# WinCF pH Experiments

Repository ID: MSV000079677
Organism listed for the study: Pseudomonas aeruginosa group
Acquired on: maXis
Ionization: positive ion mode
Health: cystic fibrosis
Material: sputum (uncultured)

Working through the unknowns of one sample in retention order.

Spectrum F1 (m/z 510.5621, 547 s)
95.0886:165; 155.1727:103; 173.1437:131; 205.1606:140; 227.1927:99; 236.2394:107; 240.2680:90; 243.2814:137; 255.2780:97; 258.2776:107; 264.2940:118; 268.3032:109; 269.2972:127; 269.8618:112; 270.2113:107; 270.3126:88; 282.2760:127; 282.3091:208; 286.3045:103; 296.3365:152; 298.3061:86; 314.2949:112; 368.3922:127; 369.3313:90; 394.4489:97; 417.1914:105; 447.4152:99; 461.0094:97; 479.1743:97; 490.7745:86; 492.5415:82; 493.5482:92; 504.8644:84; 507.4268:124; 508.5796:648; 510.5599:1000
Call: Best ion formula, uncertain: C34H72NO+. A better scan would help confirm this. Much of the strong signal is not assigned to this ion.

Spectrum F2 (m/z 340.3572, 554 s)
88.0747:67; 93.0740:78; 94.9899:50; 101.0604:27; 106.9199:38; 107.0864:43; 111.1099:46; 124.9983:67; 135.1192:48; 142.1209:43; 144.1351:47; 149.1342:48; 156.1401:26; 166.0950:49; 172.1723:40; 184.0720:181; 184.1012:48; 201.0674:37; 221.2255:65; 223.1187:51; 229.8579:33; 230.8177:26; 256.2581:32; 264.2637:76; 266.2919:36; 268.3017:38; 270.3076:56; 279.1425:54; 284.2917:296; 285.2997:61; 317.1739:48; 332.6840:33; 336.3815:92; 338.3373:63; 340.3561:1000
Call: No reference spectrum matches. No formula scored well. Small ions: 107.0864 C8H11+, 101.0604 C5H9O2+, 88.0747 C4H10NO+.

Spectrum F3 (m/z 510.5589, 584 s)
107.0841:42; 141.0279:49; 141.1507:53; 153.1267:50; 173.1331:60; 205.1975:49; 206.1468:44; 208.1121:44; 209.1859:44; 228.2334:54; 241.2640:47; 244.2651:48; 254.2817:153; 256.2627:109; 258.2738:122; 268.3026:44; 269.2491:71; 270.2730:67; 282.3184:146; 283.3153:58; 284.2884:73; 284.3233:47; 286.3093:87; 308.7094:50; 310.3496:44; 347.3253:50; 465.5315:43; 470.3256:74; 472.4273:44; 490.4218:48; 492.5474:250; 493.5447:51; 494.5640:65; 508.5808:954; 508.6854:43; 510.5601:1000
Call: Best ion formula, uncertain: C34H72NO+. A better scan would help confirm this.

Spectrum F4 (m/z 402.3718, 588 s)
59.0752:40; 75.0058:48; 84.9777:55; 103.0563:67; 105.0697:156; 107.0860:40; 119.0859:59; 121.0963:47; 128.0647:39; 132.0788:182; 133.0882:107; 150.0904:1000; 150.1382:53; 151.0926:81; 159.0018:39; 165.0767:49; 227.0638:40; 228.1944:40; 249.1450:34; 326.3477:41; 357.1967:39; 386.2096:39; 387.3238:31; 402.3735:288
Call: Best ion formula, uncertain: C27H48NO+. A better scan would help confirm this.

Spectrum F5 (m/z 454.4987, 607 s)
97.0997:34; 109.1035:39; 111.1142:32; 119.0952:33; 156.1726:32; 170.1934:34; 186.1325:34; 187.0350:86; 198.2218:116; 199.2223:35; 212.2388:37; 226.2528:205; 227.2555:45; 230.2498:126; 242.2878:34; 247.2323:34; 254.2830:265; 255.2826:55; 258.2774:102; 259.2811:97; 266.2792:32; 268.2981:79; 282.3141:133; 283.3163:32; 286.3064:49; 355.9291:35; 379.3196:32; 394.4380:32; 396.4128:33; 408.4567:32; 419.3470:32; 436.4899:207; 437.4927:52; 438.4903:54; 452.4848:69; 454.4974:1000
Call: Best ion formula, uncertain: C30H64NO+.

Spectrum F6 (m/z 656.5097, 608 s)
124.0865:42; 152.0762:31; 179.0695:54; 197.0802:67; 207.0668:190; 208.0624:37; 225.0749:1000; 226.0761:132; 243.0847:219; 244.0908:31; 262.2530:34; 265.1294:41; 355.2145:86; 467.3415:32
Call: Likely formula C37H66O8 ([M+NH4]+, ion C37H70NO8+). Class: Carboxylic acids and derivatives.

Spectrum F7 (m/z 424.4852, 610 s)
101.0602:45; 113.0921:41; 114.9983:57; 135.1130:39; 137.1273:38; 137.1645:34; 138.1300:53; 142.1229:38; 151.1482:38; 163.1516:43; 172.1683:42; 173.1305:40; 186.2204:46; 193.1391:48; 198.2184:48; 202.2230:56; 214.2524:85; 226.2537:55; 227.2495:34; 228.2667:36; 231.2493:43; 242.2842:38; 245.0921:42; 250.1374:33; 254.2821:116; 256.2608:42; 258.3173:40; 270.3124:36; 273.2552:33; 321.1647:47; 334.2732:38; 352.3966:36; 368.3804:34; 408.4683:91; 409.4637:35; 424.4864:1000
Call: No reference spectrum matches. No formula scored well. Small ions: 151.1482 C11H19+, 142.1229 C8H16NO+, 101.0602 C5H9O2+.

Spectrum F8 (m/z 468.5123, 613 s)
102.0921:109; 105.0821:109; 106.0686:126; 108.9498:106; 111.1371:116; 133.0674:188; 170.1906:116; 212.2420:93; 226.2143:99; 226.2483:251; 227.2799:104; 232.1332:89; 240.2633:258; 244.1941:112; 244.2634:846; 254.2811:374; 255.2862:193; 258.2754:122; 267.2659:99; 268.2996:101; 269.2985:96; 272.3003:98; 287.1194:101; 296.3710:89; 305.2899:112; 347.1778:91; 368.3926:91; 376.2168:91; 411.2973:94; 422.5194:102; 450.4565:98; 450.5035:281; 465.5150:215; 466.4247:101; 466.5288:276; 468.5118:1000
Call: Best ion formula, uncertain: C31H66NO+. A better scan would help confirm this. Much of the strong signal is not assigned to this ion.

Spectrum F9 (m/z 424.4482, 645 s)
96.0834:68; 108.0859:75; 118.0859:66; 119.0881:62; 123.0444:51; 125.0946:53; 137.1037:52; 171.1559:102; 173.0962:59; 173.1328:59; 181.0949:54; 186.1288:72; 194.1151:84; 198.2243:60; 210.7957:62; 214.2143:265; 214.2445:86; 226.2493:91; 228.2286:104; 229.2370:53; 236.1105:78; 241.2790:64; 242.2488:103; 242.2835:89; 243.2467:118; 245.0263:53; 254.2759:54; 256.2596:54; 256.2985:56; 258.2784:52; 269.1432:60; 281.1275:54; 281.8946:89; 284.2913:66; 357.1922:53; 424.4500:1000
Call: Best ion formula, uncertain: C28H58NO+. A better scan would help confirm this.

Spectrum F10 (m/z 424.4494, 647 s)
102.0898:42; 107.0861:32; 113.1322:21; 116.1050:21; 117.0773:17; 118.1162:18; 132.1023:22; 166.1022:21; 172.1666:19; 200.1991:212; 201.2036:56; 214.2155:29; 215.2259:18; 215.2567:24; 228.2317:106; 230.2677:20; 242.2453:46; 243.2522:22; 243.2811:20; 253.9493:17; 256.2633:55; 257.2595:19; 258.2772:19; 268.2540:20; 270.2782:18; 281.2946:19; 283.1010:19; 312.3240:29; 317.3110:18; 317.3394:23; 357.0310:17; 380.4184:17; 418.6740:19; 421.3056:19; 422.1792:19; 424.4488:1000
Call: Best ion formula, uncertain: C28H58NO+.

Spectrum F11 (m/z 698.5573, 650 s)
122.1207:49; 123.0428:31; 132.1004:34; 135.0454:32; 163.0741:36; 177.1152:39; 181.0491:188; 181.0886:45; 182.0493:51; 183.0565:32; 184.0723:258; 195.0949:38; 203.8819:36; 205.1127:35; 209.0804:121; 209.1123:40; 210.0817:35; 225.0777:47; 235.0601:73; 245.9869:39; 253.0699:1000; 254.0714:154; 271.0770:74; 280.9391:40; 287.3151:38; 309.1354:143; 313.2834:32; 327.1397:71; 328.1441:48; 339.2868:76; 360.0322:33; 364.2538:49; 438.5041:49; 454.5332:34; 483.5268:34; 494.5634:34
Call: Best ion formula, uncertain: C40H76NO8+.

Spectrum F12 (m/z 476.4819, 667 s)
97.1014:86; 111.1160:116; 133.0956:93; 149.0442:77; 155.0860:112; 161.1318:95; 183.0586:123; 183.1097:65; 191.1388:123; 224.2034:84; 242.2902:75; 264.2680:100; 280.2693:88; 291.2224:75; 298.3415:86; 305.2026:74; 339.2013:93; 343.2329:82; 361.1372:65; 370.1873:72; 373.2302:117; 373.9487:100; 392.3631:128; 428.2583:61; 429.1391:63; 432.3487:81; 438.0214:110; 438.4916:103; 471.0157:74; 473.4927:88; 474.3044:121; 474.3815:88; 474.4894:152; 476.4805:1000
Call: Best ion formula, uncertain: C30H63NNaO+. This ion alone may not settle the call.

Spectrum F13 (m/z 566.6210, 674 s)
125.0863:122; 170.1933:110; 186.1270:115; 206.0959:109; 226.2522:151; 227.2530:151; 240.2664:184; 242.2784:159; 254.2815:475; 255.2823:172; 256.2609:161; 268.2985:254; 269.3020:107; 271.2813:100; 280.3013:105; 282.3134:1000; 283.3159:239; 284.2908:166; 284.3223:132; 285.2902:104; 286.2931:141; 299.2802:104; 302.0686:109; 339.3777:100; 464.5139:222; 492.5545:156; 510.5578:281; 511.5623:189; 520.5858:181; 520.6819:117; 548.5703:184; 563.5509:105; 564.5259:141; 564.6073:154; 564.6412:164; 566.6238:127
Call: Best ion formula, uncertain: C38H80NO+. A better scan would help confirm this. Much of the strong signal is not assigned to this ion.

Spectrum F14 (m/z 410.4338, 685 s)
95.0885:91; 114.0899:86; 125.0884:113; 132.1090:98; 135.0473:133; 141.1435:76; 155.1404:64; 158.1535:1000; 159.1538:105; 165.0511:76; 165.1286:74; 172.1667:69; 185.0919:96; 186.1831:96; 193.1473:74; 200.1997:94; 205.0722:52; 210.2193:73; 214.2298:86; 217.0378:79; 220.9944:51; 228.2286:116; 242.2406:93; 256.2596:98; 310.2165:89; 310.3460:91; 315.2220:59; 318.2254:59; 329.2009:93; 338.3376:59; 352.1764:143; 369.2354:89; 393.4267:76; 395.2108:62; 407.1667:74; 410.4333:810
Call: Best ion formula, uncertain: C27H56NO+. A better scan would help confirm this.
Possible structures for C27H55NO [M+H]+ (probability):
  N-octadecylnonanamide, CCCCCCCCCCCCCCCCCCNC(=O)CCCCCCCC 0.14
  none of these 0.86

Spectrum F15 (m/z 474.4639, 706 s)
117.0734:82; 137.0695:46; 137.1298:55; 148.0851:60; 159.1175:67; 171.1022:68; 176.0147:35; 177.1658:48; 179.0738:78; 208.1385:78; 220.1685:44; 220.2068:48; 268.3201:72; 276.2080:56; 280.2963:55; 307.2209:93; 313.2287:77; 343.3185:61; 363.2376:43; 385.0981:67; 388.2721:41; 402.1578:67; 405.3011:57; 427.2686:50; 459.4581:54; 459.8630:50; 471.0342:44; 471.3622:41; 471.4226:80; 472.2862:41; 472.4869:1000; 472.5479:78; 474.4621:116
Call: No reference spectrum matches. No formula scored well. Small ions: 171.1022 C9H15O3+, 159.1175 C12H15+.

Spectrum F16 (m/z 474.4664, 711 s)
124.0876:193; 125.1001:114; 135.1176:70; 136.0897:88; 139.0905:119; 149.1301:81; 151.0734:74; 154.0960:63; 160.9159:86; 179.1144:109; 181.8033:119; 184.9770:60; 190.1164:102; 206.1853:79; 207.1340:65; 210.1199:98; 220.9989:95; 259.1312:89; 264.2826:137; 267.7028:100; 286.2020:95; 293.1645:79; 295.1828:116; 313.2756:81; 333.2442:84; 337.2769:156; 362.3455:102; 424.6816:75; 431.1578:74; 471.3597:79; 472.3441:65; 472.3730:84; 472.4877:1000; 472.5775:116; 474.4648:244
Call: Best ion formula, uncertain: C30H61NNaO+. This ion alone may not settle the call. Much of the strong signal is not assigned to this ion.
